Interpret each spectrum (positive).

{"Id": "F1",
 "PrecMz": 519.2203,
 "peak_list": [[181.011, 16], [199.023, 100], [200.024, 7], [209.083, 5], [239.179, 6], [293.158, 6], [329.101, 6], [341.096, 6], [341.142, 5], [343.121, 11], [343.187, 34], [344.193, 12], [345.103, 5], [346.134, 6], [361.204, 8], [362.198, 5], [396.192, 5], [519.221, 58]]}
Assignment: Candidate ion formulas, none certain: C22H35N2O12+, score 0.11. Losses from the precursor: C6H8O6 to 343.187. It comes off at 195 s.

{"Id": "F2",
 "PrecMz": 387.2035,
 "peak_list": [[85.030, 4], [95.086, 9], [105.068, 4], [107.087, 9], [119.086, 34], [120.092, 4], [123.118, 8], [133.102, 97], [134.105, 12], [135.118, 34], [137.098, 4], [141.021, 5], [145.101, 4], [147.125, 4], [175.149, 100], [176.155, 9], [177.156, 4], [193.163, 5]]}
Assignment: Ion C19H31O8+, likely [M+H]+ of C19H30O8; structure open. It comes off at 197 s.
Peak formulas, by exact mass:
- 85.030 = C4H5O2+
- 95.086 = C7H11+
- 107.087 = C8H11+
- 119.086 = C9H11+
- 123.118 = C9H15+
- 133.102 = C10H13+
- 135.118 = C10H15+
- 141.021 = C6H5O4+
- 145.101 = C11H13+
- 175.149 = C13H19+

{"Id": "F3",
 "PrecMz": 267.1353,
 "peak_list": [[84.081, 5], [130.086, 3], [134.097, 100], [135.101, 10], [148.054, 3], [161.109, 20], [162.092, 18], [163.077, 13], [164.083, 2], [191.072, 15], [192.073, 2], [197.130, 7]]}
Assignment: Ion C13H19N2O4+, likely [M+H]+ of C13H18N2O4; structure open. Class: Carboxylic acids and derivatives. This scan alone may not settle the call. It comes off at 200 s.
Possible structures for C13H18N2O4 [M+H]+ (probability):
- CC(=O)NC(CCCCn1cccc1C=O)C(=O)O (in silico) (0.16)
- none of these (0.84)
Peak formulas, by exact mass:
- 84.081 = C5H10N+
- 134.097 = C9H12N+
- 161.109 = C10H13N2+
- 162.092 = C10H12NO+
- 163.077 = C10H11O2+
- 191.072 = C11H11O3+ (C2H8N2O lost)
- 197.130 = C10H17N2O2+ (C3H2O2 lost)

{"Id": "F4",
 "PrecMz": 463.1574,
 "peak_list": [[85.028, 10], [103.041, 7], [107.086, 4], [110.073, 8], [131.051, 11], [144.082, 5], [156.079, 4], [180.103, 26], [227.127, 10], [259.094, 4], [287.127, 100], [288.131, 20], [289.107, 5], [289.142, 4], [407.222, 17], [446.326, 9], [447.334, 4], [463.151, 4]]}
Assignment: Ion formula probably C21H28NaO10+. This scan alone may not settle the call. It comes off at 202 s.
Peak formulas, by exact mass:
- 103.041 = C4H7O3+
- 131.051 = C9H7O+
- 287.127 = C15H20NaO4+

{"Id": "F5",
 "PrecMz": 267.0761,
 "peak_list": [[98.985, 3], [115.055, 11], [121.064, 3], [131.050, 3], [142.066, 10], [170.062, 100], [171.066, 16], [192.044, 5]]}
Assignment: Ion formula probably C13H12N2NaO3+. It comes off at 205 s.
Possible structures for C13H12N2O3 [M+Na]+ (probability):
- 2-[3-(1H-indol-2-yl)prop-2-enoylamino]acetic acid, O=C(O)CNC(=O)C=Cc1cc2ccccc2[nH]1 (0.15)
- Indolyl-3-acryloylglycine, O=C(O)CNC(=O)C=Cc1c[nH]c2ccccc12 (0.05)
- none of these (0.80)
Peak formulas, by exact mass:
- 115.055 = C9H7+
- 142.066 = C10H8N+
- 170.062 = C11H8NO+ (C2H4NNaO2 lost)
- 192.044 = C11H7NNaO+ (C2H5NO2 lost)

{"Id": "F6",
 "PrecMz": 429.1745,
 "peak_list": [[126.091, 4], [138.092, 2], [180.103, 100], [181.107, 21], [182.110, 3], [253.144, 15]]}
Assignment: Composition C18H30NaO10+; not identified further. This scan alone may not settle the call. Much of the strong signal is not assigned to this ion. It comes off at 220 s.

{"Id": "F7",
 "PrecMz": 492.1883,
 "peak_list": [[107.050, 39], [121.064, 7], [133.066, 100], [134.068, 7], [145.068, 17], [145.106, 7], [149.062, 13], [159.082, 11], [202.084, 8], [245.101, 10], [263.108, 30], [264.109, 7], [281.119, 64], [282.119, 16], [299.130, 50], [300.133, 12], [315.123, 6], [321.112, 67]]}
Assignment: [M+NH4]+ of C24H26O10; a weak lead is Enterolactone 3''-glucuronide, O=C1OCC(Cc2cccc(OC3OC(C(=O)O)C(O)C(O)C3O)c2)C1Cc1cccc(O)c1 or something close to it. Class: Lignan glycosides. It comes off at 228 s.
Possible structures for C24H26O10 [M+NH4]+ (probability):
- Enterolactone 3''-glucuronide, O=C1OCC(Cc2cccc(OC3OC(C(=O)O)C(O)C(O)C3O)c2)C1Cc1cccc(O)c1 (0.26)
- Enterolactone 3'-glucuronide, O=C1OCC(Cc2cccc(O)c2)C1Cc1cccc(OC2OC(C(=O)O)C(O)C(O)C2O)c1 (0.24)
- none of these (0.50)
Peak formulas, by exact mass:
- 107.050 = C7H7O+
- 133.066 = C9H9O+
- 149.062 = C9H9O2+
- 159.082 = C11H11O+
- 245.101 = C18H13O+
- 263.108 = C18H15O2+
- 281.119 = C18H17O3+
- 282.119 = C10H20NO8+
- 299.130 = C18H19O4+
- 315.123 = C18H19O5+

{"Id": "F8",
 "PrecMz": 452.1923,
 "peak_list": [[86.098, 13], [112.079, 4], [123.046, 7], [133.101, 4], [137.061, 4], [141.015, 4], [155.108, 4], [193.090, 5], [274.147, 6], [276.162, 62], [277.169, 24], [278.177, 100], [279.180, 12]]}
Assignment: Ion C22H30NO9+, likely [M+H]+ of C22H29NO9; structure open. It comes off at 230 s.
Peak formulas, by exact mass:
- 86.098 = C5H12N+
- 123.046 = C7H7O2+
- 274.147 = C16H20NO3+
- 276.162 = C16H22NO3+
- 278.177 = C16H24NO3+

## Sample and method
Organism: Homo sapiens
Mass spectrometer: maXis
Sample metadata: treatment: before probiotic supplement; material: urine; clinical group: pregnant; method: C18 RP-UHPLC, positive, Bruker maXis Impact
Dataset: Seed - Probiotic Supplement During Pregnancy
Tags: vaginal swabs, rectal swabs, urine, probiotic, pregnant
